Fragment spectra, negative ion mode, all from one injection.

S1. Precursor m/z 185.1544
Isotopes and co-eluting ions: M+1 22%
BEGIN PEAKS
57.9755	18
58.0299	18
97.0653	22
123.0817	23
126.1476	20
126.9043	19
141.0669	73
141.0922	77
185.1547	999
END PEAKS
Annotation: Ion formula C11H21O2-; adduct and structure open. A better scan would help confirm this. tR 2.4 min. Collision energy 40.

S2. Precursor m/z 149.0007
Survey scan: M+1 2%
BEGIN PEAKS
78.9590	846 O3P- (loss of C4H6O)
96.9696	37 H2O4P- (loss of C4H4)
149.0008	999 C4H6O4P- (precursor)
END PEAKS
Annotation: Best ion formula, uncertain: C4H6O4P-. tR 2.5 min. Collision energy 40.
Candidates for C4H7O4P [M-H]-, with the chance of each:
cyclobuten-1-yl dihydrogen phosphate, O=P(O)(O)OC1=CCC1 (0.21)
buta-1,3-dien-2-yl dihydrogen phosphate, C=CC(=C)OP(=O)(O)O (0.11)
O=P1(O)OCC=CCO1 (0.04)
but-2-ynyl dihydrogen phosphate, CC#CCOP(=O)(O)O (in silico) (0.03)
other (0.61)

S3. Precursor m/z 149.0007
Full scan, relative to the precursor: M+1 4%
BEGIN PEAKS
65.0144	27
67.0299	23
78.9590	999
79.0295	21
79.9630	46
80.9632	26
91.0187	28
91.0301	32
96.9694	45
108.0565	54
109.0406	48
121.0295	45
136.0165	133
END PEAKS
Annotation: Candidate ion formulas, none certain: C4H6O4P- (34% of fragment height). tR 2.5 min. Collision energy 40.

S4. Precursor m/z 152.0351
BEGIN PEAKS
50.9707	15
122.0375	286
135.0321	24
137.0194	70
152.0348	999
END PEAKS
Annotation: C7H6NO3-; most likely C7H7NO3 as [M-H]-. No structure assigned. tR 2.5 min. Collision energy 40.

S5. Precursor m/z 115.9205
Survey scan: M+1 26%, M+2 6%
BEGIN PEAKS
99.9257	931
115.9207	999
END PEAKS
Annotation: Likely inorganic or metal-containing ion. tR 2.5 min. Collision energy 40.

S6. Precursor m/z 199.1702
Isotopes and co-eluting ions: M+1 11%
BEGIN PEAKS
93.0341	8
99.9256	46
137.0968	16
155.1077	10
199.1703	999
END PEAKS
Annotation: C12H23O2-; most likely C12H24O2 as [M-H]-. No structure assigned. tR 2.5 min. Collision energy 40.

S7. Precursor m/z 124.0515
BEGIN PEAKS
82.0299	495 C4H4NO- (loss of CH2N2)
82.0411	777 C3H4N3- (loss of C2H2O)
96.9601	999
124.0515	581 C5H6N3O- (precursor)
END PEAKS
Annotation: C5H6N3O-; most likely C5H7N3O as [M-H]-. No structure assigned. tR 2.6 min. Collision energy 40.

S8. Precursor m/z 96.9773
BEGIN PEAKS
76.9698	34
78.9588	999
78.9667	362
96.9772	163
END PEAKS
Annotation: Likely inorganic or metal-containing ion. The spectrum may be mixed. tR 2.5 min. Collision energy 40.

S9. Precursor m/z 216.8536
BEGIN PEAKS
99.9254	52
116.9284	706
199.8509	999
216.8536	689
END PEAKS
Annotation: Likely inorganic or metal-containing ion. tR 2.4 min. Collision energy 40.

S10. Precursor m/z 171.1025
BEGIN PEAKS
57.0342	51 C3H5O-
59.0135	113 C2H3O2-
71.0502	67 C4H7O-
79.9569	143
96.9602	260
99.0812	62 C6H11O- (loss of C3H4O2)
107.0501	100 C7H7O- (loss of C2H8O2)
109.0659	56 C7H9O- (loss of C2H6O2)
127.0760	465 C7H11O2- (loss of C2H4O)
127.1124	163 C8H15O- (loss of CO2)
140.8988	44
144.0564	79
153.0919	60 C9H13O2- (loss of H2O)
171.1037	999 C9H15O3- (precursor)
END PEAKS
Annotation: Best ion formula, uncertain: C9H15O3-. A better scan would help confirm this. The spectrum may be mixed. tR 2.4 min. Collision energy 40.

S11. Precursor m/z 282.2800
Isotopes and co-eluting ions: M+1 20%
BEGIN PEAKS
58.0294	14 C2H4NO-
78.9211	9
93.0703	8 C7H9-
282.2804	999 C18H36NO- (precursor)
END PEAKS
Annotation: C18H36NO-; most likely C18H37NO as [M-H]-. No structure assigned. tR 2.4 min. Collision energy 40.

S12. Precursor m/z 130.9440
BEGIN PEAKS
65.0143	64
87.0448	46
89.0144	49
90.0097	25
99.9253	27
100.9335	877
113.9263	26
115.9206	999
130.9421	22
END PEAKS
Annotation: Likely inorganic or metal-containing ion. tR 2.5 min. Collision energy 40.

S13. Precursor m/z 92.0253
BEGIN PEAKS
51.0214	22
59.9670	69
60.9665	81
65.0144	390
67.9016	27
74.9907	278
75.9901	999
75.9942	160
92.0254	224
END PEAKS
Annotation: Best ion formula, uncertain: C4H2N3-. This spectrum alone may not be enough to confirm it. Some main peaks are unassigned, so the spectrum may be mixed. tR 2.5 min. Collision energy 40.

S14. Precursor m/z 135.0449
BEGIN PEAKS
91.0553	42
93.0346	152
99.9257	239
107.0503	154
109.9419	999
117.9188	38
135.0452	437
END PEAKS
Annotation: C8H7O2-; most likely C8H8O2 as [M-H]-. No structure assigned. The spectrum may be mixed. tR 2.5 min. Collision energy 40.

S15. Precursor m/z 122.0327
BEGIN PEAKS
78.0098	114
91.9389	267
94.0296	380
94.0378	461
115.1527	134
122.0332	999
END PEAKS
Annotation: Mass differences fit CO to 94.0378. The spectrum may be mixed. tR 2.5 min. Collision energy 40.

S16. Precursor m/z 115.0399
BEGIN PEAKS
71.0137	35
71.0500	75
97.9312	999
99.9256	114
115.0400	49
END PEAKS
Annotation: C5H7O3-; most likely C5H8O3 as [M-H]-. No structure assigned. The spectrum may be mixed. tR 2.5 min. Collision energy 40.

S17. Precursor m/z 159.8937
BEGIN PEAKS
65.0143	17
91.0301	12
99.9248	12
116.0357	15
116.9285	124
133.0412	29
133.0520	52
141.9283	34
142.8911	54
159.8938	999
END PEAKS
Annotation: Not annotated. tR 2.5 min. Collision energy 40.

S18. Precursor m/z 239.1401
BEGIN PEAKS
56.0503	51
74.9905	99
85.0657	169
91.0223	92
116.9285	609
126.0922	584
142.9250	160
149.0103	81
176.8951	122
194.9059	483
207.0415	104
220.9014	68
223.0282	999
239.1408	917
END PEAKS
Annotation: No annotation. The spectrum may be mixed. tR 2.5 min. Collision energy 40.

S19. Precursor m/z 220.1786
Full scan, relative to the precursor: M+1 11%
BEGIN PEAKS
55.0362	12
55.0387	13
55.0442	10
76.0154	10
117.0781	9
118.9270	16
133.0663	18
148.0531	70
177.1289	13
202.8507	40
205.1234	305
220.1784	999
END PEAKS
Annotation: Best ion formula, uncertain: C15H23O-. What was isolated is the M+1 isotope of that ion. tR 2.5 min. Collision energy 40.

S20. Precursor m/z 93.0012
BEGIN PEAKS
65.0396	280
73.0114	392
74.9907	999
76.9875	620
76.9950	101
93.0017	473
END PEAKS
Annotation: Mass differences fit H2O to 74.9907. The spectrum may be mixed. tR 2.6 min. Collision energy 40.

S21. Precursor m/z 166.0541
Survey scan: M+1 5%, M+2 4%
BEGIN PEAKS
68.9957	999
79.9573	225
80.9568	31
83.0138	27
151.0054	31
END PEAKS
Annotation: Best ion formula, uncertain: C5H12NO3S-. A better scan would help confirm this. Some main peaks are unassigned, so the spectrum may be mixed. tR 2.4 min. Collision energy 40.

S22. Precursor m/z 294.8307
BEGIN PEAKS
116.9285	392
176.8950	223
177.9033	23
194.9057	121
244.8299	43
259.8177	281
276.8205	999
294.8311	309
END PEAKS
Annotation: Likely inorganic or metal-containing ion. tR 2.4 min. Collision energy 40.

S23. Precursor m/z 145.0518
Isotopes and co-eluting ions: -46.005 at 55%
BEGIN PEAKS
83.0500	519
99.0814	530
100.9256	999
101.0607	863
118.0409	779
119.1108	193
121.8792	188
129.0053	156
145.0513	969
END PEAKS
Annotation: Ion formula C6H9O4-; adduct and structure open. tR 2.5 min. Collision energy 40.

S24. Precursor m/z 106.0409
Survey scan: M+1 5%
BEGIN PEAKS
64.0066	81
64.0191	31
65.0144	999 C3HN2- (loss of C2H3N)
65.9982	28
66.0097	53
66.0177	59
85.9952	22
97.9313	60
99.9258	402
END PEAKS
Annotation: C5H4N3-; most likely C5H5N3 as [M-H]-. No structure assigned. tR 2.6 min. Collision energy 40.

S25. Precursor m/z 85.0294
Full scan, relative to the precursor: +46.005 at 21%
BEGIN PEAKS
57.0341	55 C3H5O- (loss of CO)
63.0774	51
85.0294	999 C4H5O2- (precursor)
END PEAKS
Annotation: C4H5O2-; most likely C4H6O2 as [M-H]-. No structure assigned. A better scan would help confirm this. tR 2.5 min. Collision energy 40.
Candidates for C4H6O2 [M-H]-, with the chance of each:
Methacrylic acid, C=C(C)C(=O)O (0.47)
Crotonic acid, CC=CC(=O)O (0.13)
other (0.40)

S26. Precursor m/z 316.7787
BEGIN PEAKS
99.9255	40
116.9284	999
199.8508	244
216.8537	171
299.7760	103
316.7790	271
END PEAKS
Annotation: Likely inorganic or metal-containing ion. tR 2.5 min. Collision energy 40.

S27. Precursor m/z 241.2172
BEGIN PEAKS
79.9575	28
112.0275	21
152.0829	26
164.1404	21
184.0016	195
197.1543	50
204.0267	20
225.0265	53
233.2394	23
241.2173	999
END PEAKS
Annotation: Best ion formula, uncertain: C15H29O2-. tR 2.5 min. Collision energy 40.

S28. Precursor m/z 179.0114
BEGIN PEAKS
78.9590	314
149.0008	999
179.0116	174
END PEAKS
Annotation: Candidate ion formulas, none certain: C5H8O5P- (78% of fragment height). If right, neutral C5H9O5P, [M-H]-. If C5H8O5P-: fragment formulas: 149.0008 C4H6O4P-, 78.9590 O3P-. Mass differences fit CH2O to 149.0008. tR 2.5 min. Collision energy 40.

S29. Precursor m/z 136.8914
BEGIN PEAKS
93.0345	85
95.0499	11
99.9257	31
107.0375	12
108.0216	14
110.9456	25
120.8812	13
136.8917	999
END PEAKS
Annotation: No confident match or formula. tR 2.4 min. Collision energy 40.

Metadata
Acquired on: Thermo Q Exactive HF-X Orbitrap
Study design: Untargeted metabolomics of mouse cortex and hippocampus compares normal daily sleep, rebound sleep after gentle sleep deprivation, and sickness sleep after LPS injection. All samples were collected at the same time of day to remove circadian effects.
Sample: method: data-dependent MS/MS, negative mode; run type: pooled QC; chromatography: HILIC; SeQuant ZIC- pHILIC (150 x 2.1mm,5um); material: Brain
Project: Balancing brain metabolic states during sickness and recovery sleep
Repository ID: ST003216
